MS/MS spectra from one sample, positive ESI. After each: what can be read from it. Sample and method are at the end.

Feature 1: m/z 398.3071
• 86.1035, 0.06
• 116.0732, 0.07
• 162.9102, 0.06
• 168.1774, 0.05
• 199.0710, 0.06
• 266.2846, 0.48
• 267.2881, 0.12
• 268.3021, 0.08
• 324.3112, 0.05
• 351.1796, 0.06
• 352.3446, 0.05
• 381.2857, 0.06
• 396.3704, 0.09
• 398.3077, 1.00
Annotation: Candidate ion formulas, none certain: C26H40NO2+ 0.10. Retention 7.9 min.

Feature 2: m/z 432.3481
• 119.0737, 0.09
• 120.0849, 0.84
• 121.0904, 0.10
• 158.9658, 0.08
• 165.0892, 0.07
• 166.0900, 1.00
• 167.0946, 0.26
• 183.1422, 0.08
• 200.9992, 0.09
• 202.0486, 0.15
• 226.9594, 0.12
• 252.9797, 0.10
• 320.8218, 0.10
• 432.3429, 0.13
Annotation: Composition C27H46NO3+; not identified further. Some main peaks are unassigned, so the spectrum may be mixed. Retention 7.9 min.

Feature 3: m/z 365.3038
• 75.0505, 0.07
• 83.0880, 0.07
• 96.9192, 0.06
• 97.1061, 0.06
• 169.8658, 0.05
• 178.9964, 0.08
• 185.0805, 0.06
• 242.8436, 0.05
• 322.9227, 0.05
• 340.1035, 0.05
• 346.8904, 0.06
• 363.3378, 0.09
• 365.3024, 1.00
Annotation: Tentative composition C21H42NaO3+. This ion alone may not settle the call. Retention 8.0 min.

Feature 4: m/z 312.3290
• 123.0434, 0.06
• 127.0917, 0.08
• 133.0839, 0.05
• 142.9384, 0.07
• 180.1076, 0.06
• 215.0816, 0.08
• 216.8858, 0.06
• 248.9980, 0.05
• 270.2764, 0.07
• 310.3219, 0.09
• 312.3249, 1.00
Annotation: Tentative composition C20H42NO+. This scan alone may not settle the call. Retention 8.2 min.

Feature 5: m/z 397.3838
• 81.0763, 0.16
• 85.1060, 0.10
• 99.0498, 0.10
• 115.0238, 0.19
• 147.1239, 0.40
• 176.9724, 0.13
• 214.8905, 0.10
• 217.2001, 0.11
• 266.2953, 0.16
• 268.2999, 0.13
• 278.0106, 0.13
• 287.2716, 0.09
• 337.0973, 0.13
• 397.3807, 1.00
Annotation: Tentative composition C29H49+. This scan alone may not settle the call. Some main peaks are unassigned, so the spectrum may be mixed. Retention 8.2 min.

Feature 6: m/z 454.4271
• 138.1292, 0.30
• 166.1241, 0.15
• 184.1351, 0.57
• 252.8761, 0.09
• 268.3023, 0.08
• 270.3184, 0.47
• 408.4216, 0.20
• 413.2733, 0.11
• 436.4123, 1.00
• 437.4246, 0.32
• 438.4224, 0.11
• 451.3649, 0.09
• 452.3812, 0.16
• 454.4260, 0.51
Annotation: Composition C28H56NO3+; not identified further. This scan alone may not settle the call. Retention 8.2 min.

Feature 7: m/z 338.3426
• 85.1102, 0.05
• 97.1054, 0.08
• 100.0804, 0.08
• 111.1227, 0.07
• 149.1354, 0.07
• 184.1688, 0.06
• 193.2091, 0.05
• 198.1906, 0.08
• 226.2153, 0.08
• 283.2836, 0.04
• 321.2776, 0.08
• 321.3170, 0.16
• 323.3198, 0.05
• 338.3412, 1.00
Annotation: Tentative composition C22H44NO+. Retention 8.3 min.

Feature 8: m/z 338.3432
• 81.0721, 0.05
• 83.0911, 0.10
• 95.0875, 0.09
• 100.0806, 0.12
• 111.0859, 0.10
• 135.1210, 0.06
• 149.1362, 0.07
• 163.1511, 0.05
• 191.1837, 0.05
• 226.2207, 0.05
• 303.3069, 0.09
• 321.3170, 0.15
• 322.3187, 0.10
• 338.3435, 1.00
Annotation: Probably FA 22:1 amide, C22H43NO, as [M+H]+. Retention 8.3 min.

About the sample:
Organism or sample type: Homo sapiens
Acquired on: impact
Sample metadata: extract: ethanol-water (9:1); time: day 18; clinical group: healthy; material: feces; method: C18 reverse phase, ESI positive, Maxis Impact HD
Title: Malawi Legume Study
